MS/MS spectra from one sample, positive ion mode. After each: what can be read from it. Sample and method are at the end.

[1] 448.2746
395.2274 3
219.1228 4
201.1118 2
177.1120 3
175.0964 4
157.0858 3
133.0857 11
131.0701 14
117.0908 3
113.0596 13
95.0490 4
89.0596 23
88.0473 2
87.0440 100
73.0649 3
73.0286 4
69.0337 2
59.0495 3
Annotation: Tentative composition C18H42NO11+. Estimated probability 0.66. Retention time: 2.4 min.
Peaks:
m/z 73.0286 C3H5O2+
m/z 87.0440 C4H7O2+
m/z 89.0596 C4H9O2+
m/z 95.0490 C6H7O+
m/z 113.0596 C6H9O2+
m/z 131.0701 C6H11O3+
m/z 175.0964 C8H15O4+
m/z 219.1228 C10H19O5+

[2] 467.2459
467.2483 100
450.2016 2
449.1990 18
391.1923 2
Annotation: Ion formula C19H40NaO11+; adduct and structure open. This ion alone may not settle the call. Retention time: 2.5 min.

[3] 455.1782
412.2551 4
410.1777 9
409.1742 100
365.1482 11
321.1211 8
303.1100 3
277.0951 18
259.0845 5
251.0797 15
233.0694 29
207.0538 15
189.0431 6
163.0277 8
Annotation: Reads as metal adduct ion. Estimated probability 0.56. Retention time: 2.4 min.

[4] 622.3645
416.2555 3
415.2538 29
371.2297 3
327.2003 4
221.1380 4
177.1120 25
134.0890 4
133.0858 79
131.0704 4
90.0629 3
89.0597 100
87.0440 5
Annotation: Ion C26H56NO15+, likely [M+NH4]+ of C26H52O15; structure open. Estimated probability 0.72. Retention time: 2.5 min.
Peaks:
m/z 87.0440 C4H7O2+
m/z 89.0597 C4H9O2+
m/z 177.1120 C8H17O4+
m/z 221.1380 C10H21O5+
m/z 415.2538 C18H39O10+
Structure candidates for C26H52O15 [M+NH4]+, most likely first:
CC1OC(OCCOCCOCCOCCOCCOCCOCCOCCOCCOCCO)C(O)C(O)C1O (in silico) (10%)
OCCOCCOCCOCCOCCOCCOCCOCCOCCOCCOC1CC(O)C(O)C(CO)O1 (in silico) (3%)
none of these (87%)

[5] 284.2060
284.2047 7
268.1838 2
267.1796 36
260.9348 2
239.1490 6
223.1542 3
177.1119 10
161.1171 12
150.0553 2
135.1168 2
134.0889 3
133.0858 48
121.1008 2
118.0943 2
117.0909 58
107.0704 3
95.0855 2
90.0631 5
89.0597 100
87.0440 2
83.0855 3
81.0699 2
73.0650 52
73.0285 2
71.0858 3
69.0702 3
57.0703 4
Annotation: [M+NH4]+ of C12H26O6; best candidate, uncertain: 3,6,9,12,15-Pentaoxaheptadecan-1-ol, CCOCCOCCOCCOCCOCCO. Likely class: Organooxygen compounds. Estimated probability 0.62. Retention time: 2.5 min.
Peaks:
m/z 73.0650 C4H9O+
m/z 89.0597 C4H9O2+ (C8H21NO4 lost)
m/z 117.0909 C6H13O2+ (C6H17NO4 lost)
m/z 239.1490 C10H23O6+ (C2H7N lost)
m/z 267.1796 C12H27O6+ (NH3 lost)
m/z 284.2047 precursor
Structure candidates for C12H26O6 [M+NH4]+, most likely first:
3,6,9,12,15-Pentaoxaheptadecan-1-ol, CCOCCOCCOCCOCCOCCO (62%)
none of these (38%)

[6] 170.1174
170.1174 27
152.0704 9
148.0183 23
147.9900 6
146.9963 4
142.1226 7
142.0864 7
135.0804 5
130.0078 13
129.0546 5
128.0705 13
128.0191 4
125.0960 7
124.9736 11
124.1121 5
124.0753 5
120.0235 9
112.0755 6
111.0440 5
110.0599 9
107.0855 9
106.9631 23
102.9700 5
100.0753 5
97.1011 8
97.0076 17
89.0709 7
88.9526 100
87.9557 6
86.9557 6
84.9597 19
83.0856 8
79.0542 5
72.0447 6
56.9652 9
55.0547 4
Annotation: Ion formula C9H16NO2+; adduct and structure open. Much of the strong signal is not assigned to this ion. Retention time: 2.5 min.

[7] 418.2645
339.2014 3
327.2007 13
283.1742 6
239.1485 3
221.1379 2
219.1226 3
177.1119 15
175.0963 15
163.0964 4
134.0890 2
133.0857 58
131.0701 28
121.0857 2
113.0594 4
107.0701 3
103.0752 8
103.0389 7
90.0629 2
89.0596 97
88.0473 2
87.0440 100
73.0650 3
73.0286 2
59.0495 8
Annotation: Ion C17H40NO10+, likely [M+NH4]+ of C17H36O10; structure open. Estimated probability 0.81. Retention time: 2.5 min.
Peaks:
m/z 59.0495 C3H7O+
m/z 87.0440 C4H7O2+
m/z 89.0596 C4H9O2+
m/z 103.0389 C4H7O3+
m/z 103.0752 C5H11O2+
m/z 113.0594 C6H9O2+
m/z 131.0701 C6H11O3+
m/z 175.0963 C8H15O4+
m/z 177.1119 C8H17O4+
m/z 283.1742 C12H27O7+ (C5H13NO3 lost)
m/z 327.2007 C14H31O8+ (C3H9NO2 lost)

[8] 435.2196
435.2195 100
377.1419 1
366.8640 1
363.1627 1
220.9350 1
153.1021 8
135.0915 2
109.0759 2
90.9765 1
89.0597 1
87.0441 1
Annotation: Ion formula C18H36NaO10+; adduct and structure open. This ion alone may not settle the call. Retention time: 2.5 min.

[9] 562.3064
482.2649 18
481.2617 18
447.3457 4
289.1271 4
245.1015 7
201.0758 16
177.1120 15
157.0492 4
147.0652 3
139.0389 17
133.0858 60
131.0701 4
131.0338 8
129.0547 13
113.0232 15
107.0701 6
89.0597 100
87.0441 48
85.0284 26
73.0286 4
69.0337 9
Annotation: Low-mass fragments fit 139.0389 C7H7O3+, 131.0338 C5H7O4+, 129.0547 C6H9O3+, 113.0232 C5H5O3+, 107.0701 C4H11O3+, 89.0597 C4H9O2+, 87.0441 C4H7O2+, 85.0284 C4H5O2+, 69.0337 C4H5O+. Often a marker: 89.0597 (polyethylene glycol unit); isomers are possible. No confident formula. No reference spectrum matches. Retention time: 2.5 min.

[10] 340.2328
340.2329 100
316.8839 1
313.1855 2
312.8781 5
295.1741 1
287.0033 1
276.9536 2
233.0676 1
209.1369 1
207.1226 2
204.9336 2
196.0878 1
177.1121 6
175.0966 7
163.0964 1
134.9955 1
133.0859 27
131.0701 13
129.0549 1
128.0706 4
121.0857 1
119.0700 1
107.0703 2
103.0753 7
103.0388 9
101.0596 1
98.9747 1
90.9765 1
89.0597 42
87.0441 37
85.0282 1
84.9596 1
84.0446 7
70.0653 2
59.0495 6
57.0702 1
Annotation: Tentative composition C15H34NO7+. This ion alone may not settle the call. Estimated probability 0.74. Retention time: 2.4 min.
Peaks:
m/z 59.0495 C3H7O+
m/z 70.0653 C4H8N+
m/z 84.0446 C4H6NO+
m/z 87.0441 C4H7O2+
m/z 89.0597 C4H9O2+
m/z 103.0388 C4H7O3+
m/z 103.0753 C5H11O2+
m/z 107.0703 C4H11O3+
m/z 128.0706 C6H10NO2+
m/z 131.0701 C6H11O3+
m/z 175.0966 C8H15O4+ (C7H19NO3 lost)
m/z 177.1121 C8H17O4+ (C7H17NO3 lost)
m/z 207.1226 C9H19O5+ (C6H15NO2 lost)
m/z 340.2329 precursor

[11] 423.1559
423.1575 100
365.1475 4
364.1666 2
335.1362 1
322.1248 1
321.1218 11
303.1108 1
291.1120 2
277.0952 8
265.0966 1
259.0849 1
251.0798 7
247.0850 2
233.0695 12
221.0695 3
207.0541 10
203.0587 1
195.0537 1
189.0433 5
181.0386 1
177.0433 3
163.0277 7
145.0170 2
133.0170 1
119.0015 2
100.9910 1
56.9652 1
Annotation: Reads as metal adduct ion. Estimated probability 0.51. Retention time: 2.4 min.

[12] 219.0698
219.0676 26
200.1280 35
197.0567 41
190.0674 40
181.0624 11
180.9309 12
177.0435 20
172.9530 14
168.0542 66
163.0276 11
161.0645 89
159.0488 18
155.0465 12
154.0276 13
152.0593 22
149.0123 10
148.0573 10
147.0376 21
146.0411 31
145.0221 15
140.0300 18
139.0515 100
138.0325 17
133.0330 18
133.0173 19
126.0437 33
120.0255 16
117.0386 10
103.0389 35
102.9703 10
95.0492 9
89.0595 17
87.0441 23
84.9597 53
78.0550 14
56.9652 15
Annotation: Losses from the precursor: C2H4O2 to 159.0488. Low-mass fragments fit 103.0389 C4H7O3+, 95.0492 C6H7O+, 89.0595 C4H9O2+, 87.0441 C4H7O2+. Often a marker: 89.0595 (polyethylene glycol unit); isomers are possible. No confident formula. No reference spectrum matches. Retention time: 2.4 min.

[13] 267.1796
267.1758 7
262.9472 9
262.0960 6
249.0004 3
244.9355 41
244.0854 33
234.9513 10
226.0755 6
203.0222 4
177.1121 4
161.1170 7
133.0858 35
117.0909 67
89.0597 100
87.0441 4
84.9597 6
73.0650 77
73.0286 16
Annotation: [M+H]+ of C12H26O6; best candidate, uncertain: 3,6,9,12,15-Pentaoxaheptadecan-1-ol, CCOCCOCCOCCOCCOCCO. Likely class: Organooxygen compounds. Estimated probability 0.63. Retention time: 2.5 min.
Peaks:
m/z 73.0286 C3H5O2+ (C9H22O4 lost)
m/z 73.0650 C4H9O+ (C8H18O5 lost)
m/z 89.0597 C4H9O2+ (C8H18O4 lost)
m/z 117.0909 C6H13O2+ (C6H14O4 lost)
m/z 161.1170 C8H17O3+ (C4H10O3 lost)
Structure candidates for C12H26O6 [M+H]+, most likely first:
3,6,9,12,15-Pentaoxaheptadecan-1-ol, CCOCCOCCOCCOCCOCCO (63%)
none of these (37%)

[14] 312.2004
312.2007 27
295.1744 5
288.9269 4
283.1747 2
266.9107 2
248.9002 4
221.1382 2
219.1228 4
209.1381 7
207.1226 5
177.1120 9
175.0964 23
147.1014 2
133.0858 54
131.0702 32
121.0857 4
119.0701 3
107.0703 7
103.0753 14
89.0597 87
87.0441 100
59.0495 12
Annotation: Ion C13H30NO7+, likely [M+NH4]+ of C13H26O7; structure open. Estimated probability 0.80. Retention time: 2.4 min.
Peaks:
m/z 59.0495 C3H7O+
m/z 87.0441 C4H7O2+
m/z 89.0597 C4H9O2+
m/z 103.0753 C5H11O2+
m/z 107.0703 C4H11O3+
m/z 131.0702 C6H11O3+ (C7H19NO4 lost)
m/z 177.1120 C8H17O4+ (C5H13NO3 lost)
m/z 207.1226 C9H19O5+ (C4H11NO2 lost)
m/z 209.1381 C9H21O5+ (C4H9NO2 lost)
m/z 219.1228 C10H19O5+ (C3H11NO2 lost)
m/z 295.1744 C13H27O7+ (NH3 lost)
m/z 312.2007 precursor
Structure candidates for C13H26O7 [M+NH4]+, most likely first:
COCCOCCOCCOCCOCCC(=O)OC (29%)
OCCOCCOCCOCCOCCOCC1CO1 (4%)
COCCOCCOCCOCCOCCOCC=O (4%)
none of these (63%)

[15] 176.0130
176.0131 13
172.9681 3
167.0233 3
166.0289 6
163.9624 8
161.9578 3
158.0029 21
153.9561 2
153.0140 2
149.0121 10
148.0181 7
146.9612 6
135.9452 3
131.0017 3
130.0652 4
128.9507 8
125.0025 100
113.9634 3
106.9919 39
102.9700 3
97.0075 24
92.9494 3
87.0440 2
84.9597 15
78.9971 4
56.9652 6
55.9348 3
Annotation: Likely calcium adduct ion: CaC6H6N3O+. Estimated probability 0.83. Retention time: 2.4 min.

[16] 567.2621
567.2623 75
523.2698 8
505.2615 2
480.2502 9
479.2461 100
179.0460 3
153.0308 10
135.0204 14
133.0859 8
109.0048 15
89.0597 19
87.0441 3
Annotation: Low-mass fragments fit 89.0597 C4H9O2+. Often a marker: 89.0597 (polyethylene glycol unit); isomers are possible. No confident formula. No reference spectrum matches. Retention time: 2.5 min.

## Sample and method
Organism or sample type: Homo sapiens
MS platform: Q Exactive
Study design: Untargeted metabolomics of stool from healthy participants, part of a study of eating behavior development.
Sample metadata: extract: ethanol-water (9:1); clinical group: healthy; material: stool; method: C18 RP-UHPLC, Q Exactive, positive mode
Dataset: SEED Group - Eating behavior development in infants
Keywords: Metabolomics
Repository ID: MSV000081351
